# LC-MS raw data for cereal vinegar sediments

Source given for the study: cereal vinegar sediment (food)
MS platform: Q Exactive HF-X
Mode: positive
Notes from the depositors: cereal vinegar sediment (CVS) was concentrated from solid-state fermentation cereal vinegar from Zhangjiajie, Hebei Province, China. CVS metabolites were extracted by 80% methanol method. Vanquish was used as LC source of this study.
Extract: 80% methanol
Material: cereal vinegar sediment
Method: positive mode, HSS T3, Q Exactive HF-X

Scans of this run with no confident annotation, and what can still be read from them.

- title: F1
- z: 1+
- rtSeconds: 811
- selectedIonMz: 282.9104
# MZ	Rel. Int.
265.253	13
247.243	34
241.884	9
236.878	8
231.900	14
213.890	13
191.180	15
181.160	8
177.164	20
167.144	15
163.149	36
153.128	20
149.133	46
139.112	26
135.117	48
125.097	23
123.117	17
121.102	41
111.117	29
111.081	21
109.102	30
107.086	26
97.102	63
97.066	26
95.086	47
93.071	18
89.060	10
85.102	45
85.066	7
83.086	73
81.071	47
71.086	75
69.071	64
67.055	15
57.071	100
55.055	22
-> Small ions: 81.071 C6H9+, 71.086 C5H11+, 69.071 C5H9+, 67.055 C5H7+.

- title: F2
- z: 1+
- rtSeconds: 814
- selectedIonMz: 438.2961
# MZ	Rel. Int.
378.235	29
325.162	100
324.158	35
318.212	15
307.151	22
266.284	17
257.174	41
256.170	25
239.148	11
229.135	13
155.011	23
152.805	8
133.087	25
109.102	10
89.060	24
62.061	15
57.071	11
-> Small ions: 133.087 C6H13O3+, 109.102 C8H13+, 89.060 C4H9O2+, 57.071 C4H9+. Often a marker: 133.087 (polyethylene glycol unit), 89.060 (polyethylene glycol unit); isomers are possible.

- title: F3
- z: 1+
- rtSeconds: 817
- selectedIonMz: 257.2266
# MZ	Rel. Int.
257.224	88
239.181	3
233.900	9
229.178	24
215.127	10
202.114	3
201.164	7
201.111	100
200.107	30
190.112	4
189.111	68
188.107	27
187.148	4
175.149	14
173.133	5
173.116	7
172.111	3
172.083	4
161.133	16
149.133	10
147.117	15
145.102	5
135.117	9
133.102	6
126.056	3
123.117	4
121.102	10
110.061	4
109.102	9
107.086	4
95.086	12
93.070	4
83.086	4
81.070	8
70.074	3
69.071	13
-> Best ion formula, uncertain: C19H29+. This scan alone may not settle the call.

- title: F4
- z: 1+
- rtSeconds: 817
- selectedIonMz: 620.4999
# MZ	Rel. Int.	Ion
396.938	6
356.196	7
355.194	9
340.253	6
339.251	5
338.187	29
337.183	29
323.256	7
285.245	5
282.279	11
271.228	10	C16H31O3+
264.269	33	C18H34N+
262.254	13	C18H32N+
252.269	8	C17H34N+
236.238	6	C16H30N+
184.074	21	C5H15NO4P+
164.043	4
123.117	4
121.102	6	C9H13+
109.101	7	C8H13+
104.108	100	C5H14NO+
97.102	4	C7H13+
95.086	13	C7H11+
86.097	9	C5H12N+
83.086	6	C6H11+
75.085	4
71.086	6	C5H11+
67.055	7	C5H7+
60.082	4	C3H10N+
60.045	8	C2H6NO+
57.070	4
-> Likely the lipid LPC O-26:1 (C34H70NO6P, [M+H]+).

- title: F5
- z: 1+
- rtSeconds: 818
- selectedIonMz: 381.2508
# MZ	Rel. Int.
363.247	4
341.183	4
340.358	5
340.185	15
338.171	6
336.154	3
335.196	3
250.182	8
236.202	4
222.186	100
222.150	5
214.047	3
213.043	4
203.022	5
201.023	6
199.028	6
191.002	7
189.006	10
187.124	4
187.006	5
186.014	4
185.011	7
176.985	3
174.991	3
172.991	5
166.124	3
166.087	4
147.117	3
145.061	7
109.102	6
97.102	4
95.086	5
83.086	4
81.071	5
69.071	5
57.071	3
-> Small ions: 145.061 C5H9N2O3+, 109.102 C8H13+.

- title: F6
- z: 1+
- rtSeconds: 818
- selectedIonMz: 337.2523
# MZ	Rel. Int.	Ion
337.253	59	C24H33O+ (precursor)
321.316	34
319.242	17
303.306	37
177.164	13	C13H21+
163.149	19	C12H19+
153.128	13	C10H17O+
149.133	38	C11H17+
142.123	15
139.112	16	C9H15O+
137.133	16	C10H17+
135.117	50	C10H15+
128.108	24
125.133	14	C9H17+
125.097	22	C8H13O+
123.117	34	C9H15+
121.102	41	C9H13+
114.092	31
111.118	42	C8H15+
111.081	22	C7H11O+
109.102	53	C8H13+
107.086	28	C8H11+
100.076	25
97.102	87	C7H13+
97.065	22	C6H9O+
95.086	98	C7H11+
93.071	28	C7H9+
85.102	29	C6H13+
83.086	100	C6H11+
81.071	90	C6H9+
71.086	37	C5H11+
69.071	88	C5H9+
67.055	43	C5H7+
57.071	60	C4H9+
57.034	20	C3H5O+
55.055	31	C4H7+
-> Best ion formula, uncertain: C24H33O+.

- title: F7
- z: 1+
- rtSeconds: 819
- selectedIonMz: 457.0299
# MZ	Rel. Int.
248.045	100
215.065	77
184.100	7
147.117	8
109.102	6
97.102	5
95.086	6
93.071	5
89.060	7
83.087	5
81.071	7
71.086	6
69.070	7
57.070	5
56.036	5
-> Small ions: 147.117 C11H15+, 109.102 C8H13+, 95.086 C7H11+, 89.060 C4H9O2+, 81.071 C6H9+, 69.070 C5H9+, 57.070 C4H9+.

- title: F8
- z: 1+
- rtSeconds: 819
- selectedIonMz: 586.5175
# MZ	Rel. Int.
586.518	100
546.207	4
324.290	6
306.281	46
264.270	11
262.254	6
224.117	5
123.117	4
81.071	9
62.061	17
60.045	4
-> Small ions: 123.117 C9H15+, 81.071 C6H9+, 62.061 C2H8NO+. Ranked ion formulas (unconfirmed): C38H68NO3+ (80% of fragment height).

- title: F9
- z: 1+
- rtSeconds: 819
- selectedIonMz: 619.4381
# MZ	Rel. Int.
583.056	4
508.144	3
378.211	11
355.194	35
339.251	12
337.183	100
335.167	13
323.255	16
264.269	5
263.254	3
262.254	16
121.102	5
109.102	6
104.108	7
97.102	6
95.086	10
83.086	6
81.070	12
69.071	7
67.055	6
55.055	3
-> Small ions: 109.102 C8H13+, 104.108 C5H14NO+, 97.102 C7H13+, 95.086 C7H11+, 83.086 C6H11+, 81.070 C6H9+, 69.071 C5H9+.

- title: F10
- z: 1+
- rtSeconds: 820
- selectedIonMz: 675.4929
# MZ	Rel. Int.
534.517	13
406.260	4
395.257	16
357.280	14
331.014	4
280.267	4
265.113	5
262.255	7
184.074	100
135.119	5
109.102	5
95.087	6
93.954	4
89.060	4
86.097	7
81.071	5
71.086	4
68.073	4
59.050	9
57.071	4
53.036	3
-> Small ions: 86.097 C5H12N+, 81.071 C6H9+.

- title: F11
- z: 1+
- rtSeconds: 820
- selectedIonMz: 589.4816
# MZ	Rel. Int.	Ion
557.493	34
385.287	39
367.277	43
307.252	30
306.285	25
306.248	44
305.247	55
183.973	19
173.132	21	C13H17+
149.133	25	C11H17+
147.117	21	C11H15+
135.117	25	C10H15+
123.117	28	C9H15+
121.102	35	C9H13+
109.102	56	C8H13+
107.086	40	C8H11+
97.102	39	C7H13+
95.086	86	C7H11+
83.086	37	C6H11+
81.071	100	C6H9+
71.086	30	C5H11+
69.071	47	C5H9+
67.055	41	C5H7+
57.071	31	C4H9+
-> Best ion formula, uncertain: C37H65O5+.

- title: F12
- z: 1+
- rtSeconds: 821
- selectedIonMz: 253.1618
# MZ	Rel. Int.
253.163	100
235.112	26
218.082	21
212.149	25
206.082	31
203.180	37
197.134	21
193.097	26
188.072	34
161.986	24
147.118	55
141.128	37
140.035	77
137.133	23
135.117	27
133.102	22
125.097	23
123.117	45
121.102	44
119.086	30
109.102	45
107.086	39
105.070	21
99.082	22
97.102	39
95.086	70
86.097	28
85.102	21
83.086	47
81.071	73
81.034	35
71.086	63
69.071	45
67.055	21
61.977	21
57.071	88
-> Small ions: 147.118 C11H15+, 141.128 C9H17O+, 137.133 C10H17+, 135.117 C10H15+, 125.097 C8H13O+, 123.117 C9H15+, 121.102 C9H13+, 119.086 C9H11+, 109.102 C8H13+, 107.086 C8H11+, 105.070 C8H9+, 97.102 C7H13+, 95.086 C7H11+, 85.102 C6H13+, 83.086 C6H11+, 81.071 C6H9+, 81.034 C5H5O+, 71.086 C5H11+, 67.055 C5H7+.

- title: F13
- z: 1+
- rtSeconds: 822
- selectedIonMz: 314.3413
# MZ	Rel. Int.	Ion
314.342	100	C20H44NO+ (precursor)
306.142	1
296.330	2
286.181	7
268.170	2
258.252	2
190.123	1
175.015	2
163.112	1
135.117	2
123.118	1	C9H15+
110.105	2
109.101	4	C8H13+
97.101	3	C7H13+
96.089	3
95.086	6	C7H11+
86.105	3
85.102	6	C6H13+
85.066	1	C5H9O+
84.090	2
83.086	3	C6H11+
82.074	2
81.070	4	C6H9+
81.034	1
72.089	4
71.086	9	C5H11+
69.070	3	C5H9+
67.055	1	C5H7+
62.061	5	C2H8NO+
58.074	3
58.037	1
57.071	16	C4H9+
57.034	4	C3H5O+
-> Best ion formula, uncertain: C20H44NO+.

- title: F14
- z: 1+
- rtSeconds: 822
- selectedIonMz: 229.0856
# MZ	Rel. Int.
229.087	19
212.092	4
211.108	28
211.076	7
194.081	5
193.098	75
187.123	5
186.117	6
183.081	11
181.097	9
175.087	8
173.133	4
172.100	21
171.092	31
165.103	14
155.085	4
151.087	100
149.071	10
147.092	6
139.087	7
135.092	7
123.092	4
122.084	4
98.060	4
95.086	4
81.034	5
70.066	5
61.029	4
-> Best ion formula, uncertain: C14H13O3+.

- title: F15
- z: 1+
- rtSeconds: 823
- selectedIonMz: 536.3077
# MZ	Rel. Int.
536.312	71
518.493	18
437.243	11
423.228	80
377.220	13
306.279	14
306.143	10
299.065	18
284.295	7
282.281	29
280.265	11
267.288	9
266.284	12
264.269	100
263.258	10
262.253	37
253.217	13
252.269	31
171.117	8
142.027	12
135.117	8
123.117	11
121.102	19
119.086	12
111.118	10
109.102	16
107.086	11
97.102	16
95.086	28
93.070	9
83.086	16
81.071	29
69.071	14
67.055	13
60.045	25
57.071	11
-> Small ions: 135.117 C10H15+, 123.117 C9H15+, 121.102 C9H13+, 119.086 C9H11+, 111.118 C8H15+, 109.102 C8H13+, 107.086 C8H11+, 97.102 C7H13+, 95.086 C7H11+, 93.070 C7H9+, 83.086 C6H11+, 69.071 C5H9+, 67.055 C5H7+, 60.045 C2H6NO+, 57.071 C4H9+.

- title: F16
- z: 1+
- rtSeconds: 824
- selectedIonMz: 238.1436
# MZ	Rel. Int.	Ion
238.146	31	C13H20NO3+ (precursor)
220.134	33	C13H18NO2+ loss of H2O
220.096	35
220.061	100
197.129	74
192.102	62	C11H14NO2+ loss of C2H6O
192.066	28
166.087	17	C9H12NO2+ loss of C4H8O
164.107	19	C10H14NO+ loss of C3H6O2
164.071	34	C9H10NO2+ loss of C4H10O
142.051	78	C6H8NO3+ loss of C7H12
136.112	71	C9H14N+
133.065	16	C9H9O+
120.081	17	C8H10N+
114.092	20	C6H12NO+
114.055	24	C5H8NO2+
101.134	19	C7H17+
95.086	23	C7H11+
89.060	56
83.086	21	C6H11+
81.071	18	C6H9+
72.081	43	C4H10N+
71.092	14
71.086	24	C5H11+
69.070	27	C5H9+
57.071	30	C4H9+
-> Best ion formula, uncertain: C13H20NO3+.
